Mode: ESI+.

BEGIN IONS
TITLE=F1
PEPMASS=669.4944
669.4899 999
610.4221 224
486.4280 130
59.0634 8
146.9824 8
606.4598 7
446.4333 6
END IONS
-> Tentative formulas, best first: C35H71N2NaO6P+, score 0.18. Losses from the precursor: C3H9N to 610.4221. Observed at 4.3 min.

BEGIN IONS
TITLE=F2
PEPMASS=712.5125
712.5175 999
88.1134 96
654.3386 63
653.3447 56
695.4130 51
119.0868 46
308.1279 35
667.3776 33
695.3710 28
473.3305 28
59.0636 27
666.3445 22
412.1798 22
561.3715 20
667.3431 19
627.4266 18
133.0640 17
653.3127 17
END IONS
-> Small ions: 119.0868 C9H11+. Observed at 4.2 min.

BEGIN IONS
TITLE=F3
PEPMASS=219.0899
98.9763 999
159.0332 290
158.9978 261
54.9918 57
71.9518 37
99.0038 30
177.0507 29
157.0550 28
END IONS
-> Reads as metal adduct ion. Observed at 4.4 min.

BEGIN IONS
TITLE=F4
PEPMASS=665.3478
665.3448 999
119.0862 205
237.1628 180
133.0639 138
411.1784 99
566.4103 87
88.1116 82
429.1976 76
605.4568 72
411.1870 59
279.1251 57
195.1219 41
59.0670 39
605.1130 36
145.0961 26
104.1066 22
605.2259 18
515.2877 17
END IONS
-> Small ions: 119.0862 C9H11+, 104.1066 C5H14NO+, 88.1116 C5H14N+. Observed at 4.3 min.

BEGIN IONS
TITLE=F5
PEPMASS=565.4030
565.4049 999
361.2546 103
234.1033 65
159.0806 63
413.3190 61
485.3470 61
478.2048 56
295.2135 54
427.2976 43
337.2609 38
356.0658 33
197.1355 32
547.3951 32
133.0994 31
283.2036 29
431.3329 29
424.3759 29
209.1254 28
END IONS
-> Losses from the precursor: H2O to 547.3951. Observed at 4.4 min.

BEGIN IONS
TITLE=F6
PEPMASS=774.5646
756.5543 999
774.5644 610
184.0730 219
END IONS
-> Probably PC 34:2;O, C42H80NO9P, as [M+H]+. Observed at 4.4 min.
Assigned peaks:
- 184.0730 C5H15NO4P+
- 756.5543 C42H79NO8P+ (loss of H2O)
- 774.5644 C42H81NO9P+ precursor

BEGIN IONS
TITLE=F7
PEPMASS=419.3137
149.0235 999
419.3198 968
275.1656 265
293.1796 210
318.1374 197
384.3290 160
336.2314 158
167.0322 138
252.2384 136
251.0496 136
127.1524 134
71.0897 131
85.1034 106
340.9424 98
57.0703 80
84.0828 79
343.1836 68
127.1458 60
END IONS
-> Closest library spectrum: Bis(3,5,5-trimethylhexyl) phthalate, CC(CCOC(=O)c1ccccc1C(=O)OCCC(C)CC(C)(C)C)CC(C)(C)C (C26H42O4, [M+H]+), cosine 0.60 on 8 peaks; too weak to name it. Small ions: 57.0703 C4H9+. Observed at 4.4 min.

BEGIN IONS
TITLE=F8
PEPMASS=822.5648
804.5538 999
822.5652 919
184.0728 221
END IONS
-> Probably PC 38:6;O, C46H80NO9P, as [M+H]+. Observed at 4.4 min.
Assigned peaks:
- 184.0728 C5H15NO4P+
- 804.5538 C46H79NO8P+ (loss of H2O)
- 822.5652 C46H81NO9P+ precursor

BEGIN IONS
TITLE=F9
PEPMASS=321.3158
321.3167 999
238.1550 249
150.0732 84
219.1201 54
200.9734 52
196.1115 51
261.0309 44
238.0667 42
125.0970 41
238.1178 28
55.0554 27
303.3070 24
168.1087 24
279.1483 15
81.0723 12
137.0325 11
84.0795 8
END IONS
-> Best ion formula, uncertain: C22H41O+. This scan alone may not settle the call. Observed at 4.5 min.

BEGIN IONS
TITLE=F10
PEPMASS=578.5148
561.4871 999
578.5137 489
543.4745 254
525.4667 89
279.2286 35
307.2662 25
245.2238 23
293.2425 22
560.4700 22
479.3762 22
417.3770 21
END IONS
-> C36H68NO4+; most likely C36H64O4 as [M+NH4]+. No structure assigned. This scan alone may not settle the call. Observed at 4.4 min.
Assigned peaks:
- 525.4667 C36H61O2+ (loss of 2 H2O + NH3)
- 561.4871 C36H65O4+ (loss of NH3)
- 578.5137 C36H68NO4+ precursor
Possible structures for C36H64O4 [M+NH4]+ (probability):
- CCCCCCC1C=CC(CCCCCCCC(=O)O)C(C=CCCCCCCCC(=O)O)C1CCCCCC, p=23%
- CCCCCC1C=CC(CCCCCCCCC(=O)O)C(CC=CCCCCCCCC(=O)O)C1CCCCC, p=10%
- CCCCCC=CCC1C(CCCCCC)C=CC(CCCCCCCC(=O)O)C1CCCCCCCC(=O)O, p=9%
- CCCCCCCCC1C=CC(CCCCCC(=O)O)C(CC=CCCCCC(=O)O)C1CCCCCCCC, p=3%
- CCCCCC=CC1C(CCCCC)C=CC(CCCCCCCCC(=O)O)C1CCCCCCCCC(=O)O, p=3%
- something else, p=52%

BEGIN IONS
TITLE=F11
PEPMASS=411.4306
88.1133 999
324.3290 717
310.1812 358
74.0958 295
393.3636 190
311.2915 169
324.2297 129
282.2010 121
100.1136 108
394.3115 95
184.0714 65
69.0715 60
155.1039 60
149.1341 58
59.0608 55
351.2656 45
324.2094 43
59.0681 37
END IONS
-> Best ion formula, uncertain: C26H55N2O+. This scan alone may not settle the call. Observed at 4.4 min.

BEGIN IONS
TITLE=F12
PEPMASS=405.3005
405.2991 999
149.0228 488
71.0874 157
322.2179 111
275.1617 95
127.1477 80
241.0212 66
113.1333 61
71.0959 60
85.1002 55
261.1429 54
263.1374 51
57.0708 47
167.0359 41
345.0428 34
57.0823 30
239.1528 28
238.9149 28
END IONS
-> Ion formula C25H41O4+; adduct and structure open. This scan alone may not settle the call. Observed at 4.3 min.

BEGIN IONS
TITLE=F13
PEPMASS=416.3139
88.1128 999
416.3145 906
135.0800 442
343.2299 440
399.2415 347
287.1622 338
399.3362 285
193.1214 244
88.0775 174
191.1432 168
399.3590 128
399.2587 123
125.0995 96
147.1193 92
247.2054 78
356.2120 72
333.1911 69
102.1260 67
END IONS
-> Best ion formula, uncertain: C26H42NO3+. This scan alone may not settle the call. Observed at 4.3 min.

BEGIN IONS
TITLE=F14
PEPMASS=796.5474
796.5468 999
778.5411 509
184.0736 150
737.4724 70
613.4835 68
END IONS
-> Best ion formula, uncertain: C44H79NO9P+. Observed at 4.3 min.
Assigned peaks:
- 184.0736 C5H15NO4P+
- 778.5411 C44H77NO8P+ (loss of H2O)
- 796.5468 C44H79NO9P+ precursor

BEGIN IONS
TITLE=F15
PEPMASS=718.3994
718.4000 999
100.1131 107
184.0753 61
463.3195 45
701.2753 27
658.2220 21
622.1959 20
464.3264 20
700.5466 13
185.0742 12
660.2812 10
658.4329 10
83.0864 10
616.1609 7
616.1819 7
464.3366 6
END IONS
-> Small ions: 100.1131 C6H14N+, 83.0864 C6H11+. Observed at 4.2 min.

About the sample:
Run type: pooled QC
Method: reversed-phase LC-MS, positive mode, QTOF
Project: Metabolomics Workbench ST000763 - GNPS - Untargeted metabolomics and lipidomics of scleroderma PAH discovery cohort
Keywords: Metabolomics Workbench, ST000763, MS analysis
